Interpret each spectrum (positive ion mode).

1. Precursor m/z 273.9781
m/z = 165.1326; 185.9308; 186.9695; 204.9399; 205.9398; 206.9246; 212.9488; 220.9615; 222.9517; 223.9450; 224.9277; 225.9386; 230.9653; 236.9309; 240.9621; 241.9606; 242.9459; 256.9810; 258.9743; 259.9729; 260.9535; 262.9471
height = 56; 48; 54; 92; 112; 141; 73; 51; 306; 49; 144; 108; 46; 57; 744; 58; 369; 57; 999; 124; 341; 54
Likely inorganic or metal-containing ion. tR 1081 s.

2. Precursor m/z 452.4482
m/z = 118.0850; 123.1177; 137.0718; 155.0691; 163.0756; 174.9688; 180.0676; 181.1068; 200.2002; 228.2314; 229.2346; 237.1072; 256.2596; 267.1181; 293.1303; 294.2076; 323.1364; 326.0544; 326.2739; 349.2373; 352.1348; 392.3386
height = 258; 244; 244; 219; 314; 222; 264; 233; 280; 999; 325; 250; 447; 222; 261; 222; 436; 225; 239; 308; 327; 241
A weak lead: Cer 29:0;O2, C29H59NO3, [M+H-H2O]+. tR 1184 s.

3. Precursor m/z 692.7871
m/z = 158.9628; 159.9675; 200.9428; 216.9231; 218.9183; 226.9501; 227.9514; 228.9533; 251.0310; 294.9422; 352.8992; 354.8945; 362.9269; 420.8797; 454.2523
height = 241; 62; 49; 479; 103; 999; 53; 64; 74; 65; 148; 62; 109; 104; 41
Likely inorganic or metal-containing ion. tR 1218 s.

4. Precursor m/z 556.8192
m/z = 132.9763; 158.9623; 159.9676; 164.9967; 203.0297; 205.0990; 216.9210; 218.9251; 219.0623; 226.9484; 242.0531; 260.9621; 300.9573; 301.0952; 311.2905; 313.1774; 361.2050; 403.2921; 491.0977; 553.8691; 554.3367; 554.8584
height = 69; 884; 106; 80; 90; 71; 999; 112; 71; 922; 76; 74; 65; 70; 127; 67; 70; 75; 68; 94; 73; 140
Likely inorganic or metal-containing ion. A better scan would help confirm this. tR 1219 s.

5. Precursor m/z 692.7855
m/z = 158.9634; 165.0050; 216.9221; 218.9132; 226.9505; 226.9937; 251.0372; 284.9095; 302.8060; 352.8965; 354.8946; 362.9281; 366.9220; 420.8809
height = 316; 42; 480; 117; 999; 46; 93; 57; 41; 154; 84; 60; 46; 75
Likely inorganic or metal-containing ion. tR 1219 s.

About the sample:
Species named by the depositors: Colostethus panamansis
Instrument: maXis
Extract: ethyl acetate
Medium: R2A broth
Setting: dorsal skin
Study: 3D molecular cartography of the Panamanian rocket frog Colostethus panamansis (Dendrobatidae)
